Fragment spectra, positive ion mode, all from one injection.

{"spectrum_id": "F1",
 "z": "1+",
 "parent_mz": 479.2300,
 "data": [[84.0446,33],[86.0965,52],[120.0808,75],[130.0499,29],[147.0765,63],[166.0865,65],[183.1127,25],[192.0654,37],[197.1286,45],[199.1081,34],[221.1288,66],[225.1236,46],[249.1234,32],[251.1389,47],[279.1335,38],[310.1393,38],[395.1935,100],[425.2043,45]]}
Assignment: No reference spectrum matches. No formula scored well. By mass alone: 147.0765 C5H11N2O3+, 130.0499 C5H8NO3+, 120.0808 C8H10N+, 86.0965 C5H12N+, 84.0446 C4H6NO+. Often a marker: 120.0808 (phenylalanine immonium), 86.0965 (leucine or isoleucine immonium), 84.0446 (glutamate or glutamine fragment); isomers are possible. Eluted at 0.5 min.

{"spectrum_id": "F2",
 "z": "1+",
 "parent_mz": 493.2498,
 "data": [[86.0965,21,"C5H12N+"],[90.0550,34,"C3H8NO2+"],[97.0285,14,"C5H5O2+"],[120.0808,100,"C8H10N+"],[166.0500,28,"C8H8NO3+"],[166.0864,81,"C9H12NO2+"],[192.0655,31,"C10H10NO3+"],[197.1286,32,"C10H17N2O2+"],[213.1235,36,"C10H17N2O3+"],[220.0608,19,"C11H10NO4+"],[225.1236,15,"C11H17N2O3+"],[275.1388,18],[292.1651,17,"C17H24O4+•"],[314.1709,15,"C14H24N3O5+"],[324.1552,38,"C17H24O6+•"],[409.2084,39],[439.2184,18,"C20H31N4O7+"],[475.2405,14,"C20H35N4O9+"]]}
Assignment: Tentative composition C20H37N4O10+. Eluted at 0.6 min.

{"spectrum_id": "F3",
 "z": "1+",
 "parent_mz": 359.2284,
 "data": [[84.0445,11,"C4H6NO+"],[86.0965,39,"C5H12N+"],[101.0710,5,"C4H9N2O+"],[116.0707,4,"C5H10NO2+"],[119.0816,3],[130.0500,56,"C5H8NO3+"],[130.0863,4,"C6H12NO2+"],[140.0706,5,"C7H10NO2+"],[147.0765,100,"C5H11N2O3+"],[162.0550,4],[185.1650,34,"C10H21N2O+"],[203.1027,4],[213.1601,9,"C11H21N2O2+"],[230.1136,3],[246.1463,5],[260.1604,7,"C11H22N3O4+"],[275.1024,14],[323.1240,3]]}
Assignment: Ion C16H31N4O5+, likely [M+H]+ of C16H30N4O5; structure open. Eluted at 0.6 min.
Chance of each structure for C16H30N4O5 [M+H]+: Val-Leu-Gln, CC(C)CC(NC(=O)C(N)C(C)C)C(=O)NC(CCC(N)=O)C(=O)O: 0.21; Val-Ile-Gln, CCC(C)C(NC(=O)C(N)C(C)C)C(=O)NC(CCC(N)=O)C(=O)O: 0.12; something else: 0.67

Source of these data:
Sample origin: Zea mays, Bacillus subtilis
MS platform: Q-Exactive
Preparation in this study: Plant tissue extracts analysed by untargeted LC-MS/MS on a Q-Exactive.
Time: time point T2
Material: seed
Title: Corn Time Laps II
Tags: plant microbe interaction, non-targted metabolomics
